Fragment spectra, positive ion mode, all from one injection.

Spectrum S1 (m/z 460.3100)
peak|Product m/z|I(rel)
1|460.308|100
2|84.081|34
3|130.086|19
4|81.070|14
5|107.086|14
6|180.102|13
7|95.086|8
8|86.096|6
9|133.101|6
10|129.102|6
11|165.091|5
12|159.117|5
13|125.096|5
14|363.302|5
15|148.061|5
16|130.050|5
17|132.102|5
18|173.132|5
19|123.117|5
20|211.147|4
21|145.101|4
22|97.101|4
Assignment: Fragments with one fitting formula: 173.132 C13H17+, 159.117 C12H15+, 145.101 C11H13+, 133.101 C10H13+, 132.102 C6H14NO2+, 130.086 C6H12NO2+, 130.050 C5H8NO3+, 129.102 C6H13N2O+, 125.096 C8H13O+, 123.117 C9H15+, 107.086 C8H11+, 97.101 C7H13+, 95.086 C7H11+, 86.096 C5H12N+, 84.081 C5H10N+, 81.070 C6H9+. Elutes at 240 s.

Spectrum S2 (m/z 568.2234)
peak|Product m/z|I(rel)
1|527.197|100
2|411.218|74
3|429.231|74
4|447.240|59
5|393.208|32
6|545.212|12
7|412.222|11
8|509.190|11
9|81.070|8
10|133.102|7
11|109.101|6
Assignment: Fragments with one fitting formula: 133.102 C10H13+, 109.101 C8H13+, 81.070 C6H9+. Elutes at 259 s.

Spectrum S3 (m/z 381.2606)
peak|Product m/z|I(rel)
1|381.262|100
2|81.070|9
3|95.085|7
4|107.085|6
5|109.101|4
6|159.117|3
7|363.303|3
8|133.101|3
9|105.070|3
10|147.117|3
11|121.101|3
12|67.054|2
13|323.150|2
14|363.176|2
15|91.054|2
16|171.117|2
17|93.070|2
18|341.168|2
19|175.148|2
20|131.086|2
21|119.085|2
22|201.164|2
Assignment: Fragments with one fitting formula: 171.117 C13H15+, 159.117 C12H15+, 147.117 C11H15+, 133.101 C10H13+, 131.086 C10H11+, 121.101 C9H13+, 119.085 C9H11+, 109.101 C8H13+, 107.085 C8H11+, 105.070 C8H9+, 95.085 C7H11+, 93.070 C7H9+, 91.054 C7H7+, 81.070 C6H9+, 67.054 C5H7+. Elutes at 268 s.

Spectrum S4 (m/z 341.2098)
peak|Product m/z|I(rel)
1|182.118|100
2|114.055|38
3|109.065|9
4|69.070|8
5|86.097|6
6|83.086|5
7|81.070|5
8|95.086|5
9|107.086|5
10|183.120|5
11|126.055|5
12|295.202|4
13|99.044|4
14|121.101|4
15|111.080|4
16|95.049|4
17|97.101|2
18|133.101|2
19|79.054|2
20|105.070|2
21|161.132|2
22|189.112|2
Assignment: Fragments with one fitting formula: 114.055 C5H8NO2+, 109.065 C7H9O+, 95.086 C7H11+, 86.097 C5H12N+, 83.086 C6H11+, 81.070 C6H9+, 69.070 C5H9+. Elutes at 241 s.

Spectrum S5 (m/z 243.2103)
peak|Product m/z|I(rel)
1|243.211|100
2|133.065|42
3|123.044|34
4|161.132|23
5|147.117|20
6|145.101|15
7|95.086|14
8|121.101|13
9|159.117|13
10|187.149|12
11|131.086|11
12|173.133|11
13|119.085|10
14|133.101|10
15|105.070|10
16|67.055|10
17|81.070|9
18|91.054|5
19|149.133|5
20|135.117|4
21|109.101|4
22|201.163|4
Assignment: Composition C18H27+; not identified further. Estimated probability 1.00. Elutes at 261 s.
Assigned peaks: 67.055 = C5H7+ (C13H20 lost); 81.070 = C6H9+ (C12H18 lost); 91.054 = C7H7+ (C11H20 lost); 95.086 = C7H11+ (C11H16 lost); 105.070 = C8H9+ (C10H18 lost); 109.101 = C8H13+ (C10H14 lost); 119.085 = C9H11+ (C9H16 lost); 121.101 = C9H13+ (C9H14 lost); 131.086 = C10H11+ (C8H16 lost); 133.101 = C10H13+ (C8H14 lost); 135.117 = C10H15+ (C8H12 lost); 145.101 = C11H13+ (C7H14 lost); 147.117 = C11H15+ (C7H12 lost); 149.133 = C11H17+ (C7H10 lost); 159.117 = C12H15+ (C6H12 lost); 161.132 = C12H17+ (C6H10 lost); 173.133 = C13H17+ (C5H10 lost); 187.149 = C14H19+ (C4H8 lost); 201.163 = C15H21+ (C3H6 lost); 243.211 = C18H27+ (precursor)

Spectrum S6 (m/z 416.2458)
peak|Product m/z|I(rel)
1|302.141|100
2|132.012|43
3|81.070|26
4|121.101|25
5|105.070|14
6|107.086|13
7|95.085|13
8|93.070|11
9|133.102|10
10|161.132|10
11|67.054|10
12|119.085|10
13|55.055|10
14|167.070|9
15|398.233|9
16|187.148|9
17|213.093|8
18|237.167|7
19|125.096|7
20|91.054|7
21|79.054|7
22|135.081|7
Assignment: Best ion formula, uncertain: C21H38NO5S+. This scan alone may not settle the call. Estimated probability 0.87. Elutes at 263 s.
Assigned peaks: 55.055 = C4H7+; 67.054 = C5H7+; 79.054 = C6H7+; 81.070 = C6H9+; 91.054 = C7H7+; 93.070 = C7H9+; 95.085 = C7H11+; 105.070 = C8H9+; 107.086 = C8H11+; 119.085 = C9H11+; 121.101 = C9H13+; 125.096 = C8H13O+; 132.012 = C4H6NO2S+; 133.102 = C10H13+; 135.081 = C9H11O+; 161.132 = C12H17+; 167.070 = C9H11O3+; 187.148 = C14H19+; 237.167 = C15H25S+ (C6H13NO5 lost); 302.141 = C14H24NO4S+ (C7H14O lost)

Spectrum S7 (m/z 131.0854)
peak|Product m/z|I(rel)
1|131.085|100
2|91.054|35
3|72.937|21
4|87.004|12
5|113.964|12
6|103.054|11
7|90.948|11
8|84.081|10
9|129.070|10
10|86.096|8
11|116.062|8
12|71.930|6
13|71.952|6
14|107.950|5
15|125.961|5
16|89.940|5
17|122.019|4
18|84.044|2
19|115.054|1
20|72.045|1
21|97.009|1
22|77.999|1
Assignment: Neutral losses: C2H4 to 103.054. Fragments with one fitting formula: 129.070 C10H9+, 103.054 C8H7+, 91.054 C7H7+. Elutes at 262 s.

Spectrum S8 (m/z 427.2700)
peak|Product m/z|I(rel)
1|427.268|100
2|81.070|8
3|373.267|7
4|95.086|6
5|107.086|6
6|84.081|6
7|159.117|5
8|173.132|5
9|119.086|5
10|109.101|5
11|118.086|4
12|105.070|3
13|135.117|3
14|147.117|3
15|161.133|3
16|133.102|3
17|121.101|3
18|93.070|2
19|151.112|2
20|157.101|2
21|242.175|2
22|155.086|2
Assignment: Fragments with one fitting formula: 173.132 C13H17+, 161.133 C12H17+, 159.117 C12H15+, 157.101 C12H13+, 155.086 C12H11+, 151.112 C10H15O+, 147.117 C11H15+, 135.117 C10H15+, 133.102 C10H13+, 121.101 C9H13+, 119.086 C9H11+, 118.086 C5H12NO2+, 109.101 C8H13+, 107.086 C8H11+, 105.070 C8H9+, 95.086 C7H11+, 93.070 C7H9+, 84.081 C5H10N+, 81.070 C6H9+. Elutes at 251 s.

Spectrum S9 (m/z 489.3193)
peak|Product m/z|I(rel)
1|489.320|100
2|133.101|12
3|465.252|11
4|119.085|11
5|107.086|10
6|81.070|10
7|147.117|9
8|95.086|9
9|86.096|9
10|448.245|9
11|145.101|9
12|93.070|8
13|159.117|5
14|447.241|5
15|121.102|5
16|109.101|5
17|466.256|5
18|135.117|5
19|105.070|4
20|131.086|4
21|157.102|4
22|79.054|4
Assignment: Fragments with one fitting formula: 159.117 C12H15+, 157.102 C12H13+, 147.117 C11H15+, 145.101 C11H13+, 135.117 C10H15+, 133.101 C10H13+, 131.086 C10H11+, 121.102 C9H13+, 119.085 C9H11+, 109.101 C8H13+, 107.086 C8H11+, 105.070 C8H9+, 95.086 C7H11+, 93.070 C7H9+, 86.096 C5H12N+, 81.070 C6H9+, 79.054 C6H7+. Elutes at 270 s.

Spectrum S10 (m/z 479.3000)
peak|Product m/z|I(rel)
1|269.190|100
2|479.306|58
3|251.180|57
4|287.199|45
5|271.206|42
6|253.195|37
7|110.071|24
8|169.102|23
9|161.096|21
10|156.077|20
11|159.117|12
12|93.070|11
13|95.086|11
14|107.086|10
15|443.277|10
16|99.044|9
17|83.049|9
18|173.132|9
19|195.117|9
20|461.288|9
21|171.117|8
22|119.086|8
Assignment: Fragments with one fitting formula: 171.117 C13H15+, 169.102 C13H13+, 159.117 C12H15+, 119.086 C9H11+, 110.071 C5H8N3+, 107.086 C8H11+, 99.044 C5H7O2+, 95.086 C7H11+, 93.070 C7H9+, 83.049 C5H7O+. Elutes at 239 s.

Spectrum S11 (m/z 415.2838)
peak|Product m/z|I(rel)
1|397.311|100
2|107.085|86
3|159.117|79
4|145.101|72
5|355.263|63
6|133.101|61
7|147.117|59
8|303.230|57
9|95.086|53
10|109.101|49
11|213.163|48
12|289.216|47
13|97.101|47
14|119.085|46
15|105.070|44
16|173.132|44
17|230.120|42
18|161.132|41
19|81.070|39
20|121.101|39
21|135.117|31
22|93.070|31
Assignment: Composition C24H40NaO4+; not identified further. Class: Steroids and steroid derivatives. Estimated probability 1.00. Elutes at 278 s.
Assigned peaks: 81.070 = C6H9+; 93.070 = C7H9+; 95.086 = C7H11+; 97.101 = C7H13+; 105.070 = C8H9+; 107.085 = C8H11+; 109.101 = C8H13+; 119.085 = C9H11+; 121.101 = C9H13+; 133.101 = C10H13+; 135.117 = C10H15+; 145.101 = C11H13+; 147.117 = C11H15+; 159.117 = C12H15+; 161.132 = C12H17+; 173.132 = C13H17+; 213.163 = C16H21+; 289.216 = C19H29O2+ (C5H11NaO2 lost); 303.230 = C18H32NaO2+ (C6H8O2 lost); 355.263 = C24H35O2+ (H5NaO2 lost)

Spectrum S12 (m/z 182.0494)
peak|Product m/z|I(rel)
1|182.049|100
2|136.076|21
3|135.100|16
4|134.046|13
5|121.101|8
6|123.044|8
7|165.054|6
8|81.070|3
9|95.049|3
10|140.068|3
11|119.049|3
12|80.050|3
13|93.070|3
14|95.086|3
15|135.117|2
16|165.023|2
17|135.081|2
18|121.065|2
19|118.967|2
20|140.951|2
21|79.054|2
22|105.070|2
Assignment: Best ion formula, uncertain: C6H8N5S+. Elutes at 252 s.

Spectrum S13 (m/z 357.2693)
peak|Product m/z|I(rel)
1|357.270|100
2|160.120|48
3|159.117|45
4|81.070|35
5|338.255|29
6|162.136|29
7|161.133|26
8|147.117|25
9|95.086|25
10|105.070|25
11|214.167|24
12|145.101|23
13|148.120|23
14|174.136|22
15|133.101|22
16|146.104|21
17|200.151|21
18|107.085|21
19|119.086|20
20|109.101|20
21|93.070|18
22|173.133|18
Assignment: Fragments with one fitting formula: 147.117 C11H15+, 145.101 C11H13+, 133.101 C10H13+, 119.086 C9H11+, 109.101 C8H13+, 107.085 C8H11+, 105.070 C8H9+, 95.086 C7H11+, 93.070 C7H9+, 81.070 C6H9+. Elutes at 270 s.

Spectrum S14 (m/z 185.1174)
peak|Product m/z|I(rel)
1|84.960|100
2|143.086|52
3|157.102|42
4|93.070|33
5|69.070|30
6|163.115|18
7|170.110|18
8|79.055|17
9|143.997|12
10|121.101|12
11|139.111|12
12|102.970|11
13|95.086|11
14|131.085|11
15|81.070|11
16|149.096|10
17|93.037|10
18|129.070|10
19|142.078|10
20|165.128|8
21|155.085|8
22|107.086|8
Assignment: Composition C10H17O3+; not identified further. This scan alone may not settle the call. Elutes at 247 s.

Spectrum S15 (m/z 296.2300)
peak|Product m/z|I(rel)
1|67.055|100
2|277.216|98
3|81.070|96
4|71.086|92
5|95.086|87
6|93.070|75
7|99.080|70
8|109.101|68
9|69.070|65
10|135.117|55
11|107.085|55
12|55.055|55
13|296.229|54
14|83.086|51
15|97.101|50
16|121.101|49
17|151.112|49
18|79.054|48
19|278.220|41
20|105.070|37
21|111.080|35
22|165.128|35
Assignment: Tentatively the lipid FA 18:3;O (C18H30O3, [M+H]+). What was isolated is the M+1 isotope of that ion. Estimated probability 0.51. Elutes at 254 s.

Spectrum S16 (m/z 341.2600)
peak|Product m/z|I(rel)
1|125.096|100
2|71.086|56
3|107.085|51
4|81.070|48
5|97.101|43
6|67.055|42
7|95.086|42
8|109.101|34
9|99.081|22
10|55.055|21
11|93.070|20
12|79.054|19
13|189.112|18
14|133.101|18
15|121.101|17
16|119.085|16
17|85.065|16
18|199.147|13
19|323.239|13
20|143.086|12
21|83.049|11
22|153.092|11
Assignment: Fragments with one fitting formula: 143.086 C11H11+, 133.101 C10H13+, 125.096 C8H13O+, 121.101 C9H13+, 119.085 C9H11+, 109.101 C8H13+, 107.085 C8H11+, 99.081 C6H11O+, 97.101 C7H13+, 95.086 C7H11+, 93.070 C7H9+, 85.065 C5H9O+, 83.049 C5H7O+, 81.070 C6H9+, 79.054 C6H7+, 71.086 C5H11+, 67.055 C5H7+, 55.055 C4H7+. Elutes at 281 s.

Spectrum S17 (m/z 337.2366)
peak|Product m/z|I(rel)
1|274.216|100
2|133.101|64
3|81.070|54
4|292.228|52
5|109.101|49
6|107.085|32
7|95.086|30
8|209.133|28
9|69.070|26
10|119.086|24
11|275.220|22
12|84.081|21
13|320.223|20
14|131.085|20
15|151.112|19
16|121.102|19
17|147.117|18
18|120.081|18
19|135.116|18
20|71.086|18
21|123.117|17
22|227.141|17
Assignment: Fragments with one fitting formula: 151.112 C10H15O+, 147.117 C11H15+, 135.116 C10H15+, 133.101 C10H13+, 131.085 C10H11+, 123.117 C9H15+, 121.102 C9H13+, 120.081 C8H10N+, 109.101 C8H13+, 107.085 C8H11+, 95.086 C7H11+, 84.081 C5H10N+, 81.070 C6H9+, 71.086 C5H11+, 69.070 C5H9+. Elutes at 241 s.

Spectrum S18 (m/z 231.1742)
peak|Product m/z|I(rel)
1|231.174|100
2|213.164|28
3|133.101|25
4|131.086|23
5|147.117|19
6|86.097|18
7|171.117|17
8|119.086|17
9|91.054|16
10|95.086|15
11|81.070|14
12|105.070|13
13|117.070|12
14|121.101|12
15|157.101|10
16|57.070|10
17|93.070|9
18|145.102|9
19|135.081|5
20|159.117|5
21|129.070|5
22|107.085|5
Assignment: Neutral losses: H2O to 213.164. Fragments with one fitting formula: 171.117 C13H15+, 159.117 C12H15+, 157.101 C12H13+, 147.117 C11H15+, 135.081 C9H11O+, 133.101 C10H13+, 131.086 C10H11+, 129.070 C10H9+, 121.101 C9H13+, 119.086 C9H11+, 117.070 C9H9+, 107.085 C8H11+, 105.070 C8H9+, 95.086 C7H11+, 93.070 C7H9+, 91.054 C7H7+, 81.070 C6H9+, 57.070 C4H9+. Elutes at 267 s.

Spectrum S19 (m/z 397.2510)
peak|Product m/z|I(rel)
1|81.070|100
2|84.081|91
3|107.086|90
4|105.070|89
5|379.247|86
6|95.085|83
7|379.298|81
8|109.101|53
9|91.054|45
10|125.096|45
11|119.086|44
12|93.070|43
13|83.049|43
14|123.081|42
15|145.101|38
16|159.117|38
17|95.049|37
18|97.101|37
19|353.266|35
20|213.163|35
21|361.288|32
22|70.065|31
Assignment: Fragments with one fitting formula: 159.117 C12H15+, 145.101 C11H13+, 125.096 C8H13O+, 123.081 C8H11O+, 119.086 C9H11+, 109.101 C8H13+, 107.086 C8H11+, 105.070 C8H9+, 97.101 C7H13+, 95.085 C7H11+, 95.049 C6H7O+, 93.070 C7H9+, 91.054 C7H7+, 84.081 C5H10N+, 83.049 C5H7O+, 81.070 C6H9+, 70.065 C4H8N+. Candidate ion formulas, none certain: C21H37N2O3S+, score 0.32. Elutes at 244 s.

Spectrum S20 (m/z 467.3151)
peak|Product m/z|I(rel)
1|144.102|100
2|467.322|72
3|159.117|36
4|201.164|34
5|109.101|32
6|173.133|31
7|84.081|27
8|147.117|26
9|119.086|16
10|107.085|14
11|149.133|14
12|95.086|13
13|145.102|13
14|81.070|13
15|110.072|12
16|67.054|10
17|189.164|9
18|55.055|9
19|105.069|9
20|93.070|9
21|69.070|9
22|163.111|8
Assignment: Fragments with one fitting formula: 173.133 C13H17+, 159.117 C12H15+, 149.133 C11H17+, 147.117 C11H15+, 145.102 C11H13+, 144.102 C7H14NO2+, 119.086 C9H11+, 109.101 C8H13+, 107.085 C8H11+, 105.069 C8H9+, 95.086 C7H11+, 93.070 C7H9+, 84.081 C5H10N+, 81.070 C6H9+, 69.070 C5H9+, 67.054 C5H7+, 55.055 C4H7+. Elutes at 275 s.

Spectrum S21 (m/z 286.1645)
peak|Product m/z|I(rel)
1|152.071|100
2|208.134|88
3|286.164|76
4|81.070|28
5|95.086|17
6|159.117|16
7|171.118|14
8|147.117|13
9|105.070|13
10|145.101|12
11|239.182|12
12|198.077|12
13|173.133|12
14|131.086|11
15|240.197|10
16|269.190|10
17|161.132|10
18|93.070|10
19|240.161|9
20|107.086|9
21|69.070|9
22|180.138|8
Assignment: Likely formula C14H23NO5 ([M+H]+, ion C14H24NO5+). Estimated probability 0.81. Elutes at 268 s.
Assigned peaks: 69.070 = C5H9+; 81.070 = C6H9+; 93.070 = C7H9+ (C7H15NO5 lost); 95.086 = C7H11+ (C7H13NO5 lost); 105.070 = C8H9+ (C6H15NO5 lost); 107.086 = C8H11+ (C6H13NO5 lost); 131.086 = C10H11+ (C4H13NO5 lost); 145.101 = C11H13+ (C3H11NO5 lost); 147.117 = C11H15+ (C3H9NO5 lost); 152.071 = C8H10NO2+ (C6H14O3 lost); 159.117 = C12H15+ (C2H9NO5 lost); 161.132 = C12H17+ (C2H7NO5 lost); 173.133 = C13H17+ (CH7NO5 lost); 180.138 = C11H18NO+ (C3H6O4 lost); 198.077 = C9H12NO4+ (C5H12O lost); 208.134 = C12H18NO2+ (C2H6O3 lost); 286.164 = C14H24NO5+ (precursor)

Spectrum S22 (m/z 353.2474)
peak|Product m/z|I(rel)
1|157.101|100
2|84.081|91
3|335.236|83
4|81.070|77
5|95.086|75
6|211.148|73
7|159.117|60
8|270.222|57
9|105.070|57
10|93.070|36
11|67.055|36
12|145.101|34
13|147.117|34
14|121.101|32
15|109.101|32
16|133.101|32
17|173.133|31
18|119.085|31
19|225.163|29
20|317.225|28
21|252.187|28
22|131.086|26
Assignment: Neutral losses: H2O to 335.236. Fragments with one fitting formula: 173.133 C13H17+, 159.117 C12H15+, 157.101 C12H13+, 147.117 C11H15+, 145.101 C11H13+, 133.101 C10H13+, 131.086 C10H11+, 121.101 C9H13+, 119.085 C9H11+, 109.101 C8H13+, 105.070 C8H9+, 95.086 C7H11+, 93.070 C7H9+, 84.081 C5H10N+, 81.070 C6H9+, 67.055 C5H7+. Elutes at 240 s.

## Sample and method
Sample origin: Mus musculus
Instrument: Q Exactive
Sleep: sleep deprivation
Treatment: MV
Time: necropsy
Extract: methanol-water (1:1)
Strain: C57BL/6N
Method: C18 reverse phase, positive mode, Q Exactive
Latitude and longitude as deposited: 42.06 N, 87.67 W
Material: stool
Study: ONR Primary - Stool
Keywords: sleep, GNPS, ONR, Stool, Metabolomics
Accession: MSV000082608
